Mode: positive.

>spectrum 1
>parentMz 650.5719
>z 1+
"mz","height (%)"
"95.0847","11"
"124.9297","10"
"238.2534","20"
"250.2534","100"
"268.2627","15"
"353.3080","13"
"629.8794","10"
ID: Composition C40H76NO5+; not identified further. Likely class: Glycerolipids. A better scan would help confirm this. The spectrum may be mixed. Observed at 17.1 min. Collision energy 30.
Peaks:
m/z 95.0847 C7H11+
m/z 238.2534 C16H32N+
m/z 250.2534 C17H32N+
m/z 268.2627 C17H34NO+
m/z 353.3080 C25H39N+•

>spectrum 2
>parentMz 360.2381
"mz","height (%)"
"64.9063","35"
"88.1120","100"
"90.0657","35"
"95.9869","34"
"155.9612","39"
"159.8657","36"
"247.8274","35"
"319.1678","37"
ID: Best ion formula, uncertain: C18H34NO6+. Another ion of the same compound would help confirm this. Much of the strong signal is not assigned to this ion. The spectrum may be mixed. Observed at 17.1 min. Collision energy 30.

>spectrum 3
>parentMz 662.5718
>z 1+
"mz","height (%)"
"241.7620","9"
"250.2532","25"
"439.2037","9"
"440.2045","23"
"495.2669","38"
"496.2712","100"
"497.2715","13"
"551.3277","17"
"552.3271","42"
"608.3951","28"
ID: Composition C41H76NO5+; not identified further. A better scan would help confirm this. Much of the strong signal is not assigned to this ion. Observed at 17.1 min. Collision energy 30.

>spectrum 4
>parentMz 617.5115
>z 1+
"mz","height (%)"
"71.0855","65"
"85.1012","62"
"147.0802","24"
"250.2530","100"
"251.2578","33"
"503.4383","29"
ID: Best ion formula, uncertain: C37H70NaO5+. A better scan would help confirm this. Observed at 17.1 min. Collision energy 30.

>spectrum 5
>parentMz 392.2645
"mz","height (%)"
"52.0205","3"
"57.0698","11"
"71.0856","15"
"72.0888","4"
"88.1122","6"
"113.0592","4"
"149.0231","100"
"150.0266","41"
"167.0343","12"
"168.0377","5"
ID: Best ion formula, uncertain: C19H38NO7+. Another ion of the same compound would help confirm this. The spectrum may be mixed. Observed at 17.1 min. Collision energy 30.
Peaks:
m/z 57.0698 C4H9+
m/z 71.0856 C5H11+
m/z 88.1122 C5H14N+
m/z 149.0231 C8H5O3+
m/z 167.0343 C8H7O4+

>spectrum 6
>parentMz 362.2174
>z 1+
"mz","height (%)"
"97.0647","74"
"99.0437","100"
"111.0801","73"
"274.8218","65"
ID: Best ion formula, uncertain: C17H32NO7+. Observed at 17.1 min. Collision energy 30.
Peaks:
m/z 97.0647 C6H9O+
m/z 99.0437 C5H7O2+
m/z 111.0801 C7H11O+
Possible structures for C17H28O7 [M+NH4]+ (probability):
[6-oxo-6-(2-prop-2-enoyloxyethoxy)hexyl] 6-hydroxyhexanoate, C=CC(=O)OCCOC(=O)CCCCCOC(=O)CCCCCO, p=34%
Monic acid A, CC(=CC(=O)O)CC1OCC(CC2OC2C(C)C(C)O)C(O)C1O, p=14%
other, p=52%

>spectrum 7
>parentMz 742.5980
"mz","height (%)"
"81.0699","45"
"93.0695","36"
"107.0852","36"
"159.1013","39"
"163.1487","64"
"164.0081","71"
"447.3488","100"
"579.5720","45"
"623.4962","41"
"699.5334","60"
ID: By mass alone: 159.1013 C8H15O3+, 107.0852 C8H11+, 93.0695 C7H9+, 81.0699 C6H9+. No formula scored well. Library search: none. Observed at 17.1 min. Collision energy 30.

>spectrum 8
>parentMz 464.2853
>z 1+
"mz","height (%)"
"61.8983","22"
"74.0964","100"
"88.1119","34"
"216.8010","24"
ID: Best ion formula, uncertain: C22H42NO9+. Another ion of the same compound would help confirm this. The spectrum may be mixed. Observed at 17.1 min. Collision energy 30.
Peaks:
m/z 74.0964 C4H12N+
m/z 88.1119 C5H14N+

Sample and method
Source: Caenorhabditis elegans
Mass spectrometer: Thermo Orbitrap ID-X Tribrid
Material: whole worms (day 1 adults)
Time: day 1 adult
Medium: NGM plates with OP50, 51 mM NaCl
Genotype: wild type
Method: positive mode lipidomics, C18
Run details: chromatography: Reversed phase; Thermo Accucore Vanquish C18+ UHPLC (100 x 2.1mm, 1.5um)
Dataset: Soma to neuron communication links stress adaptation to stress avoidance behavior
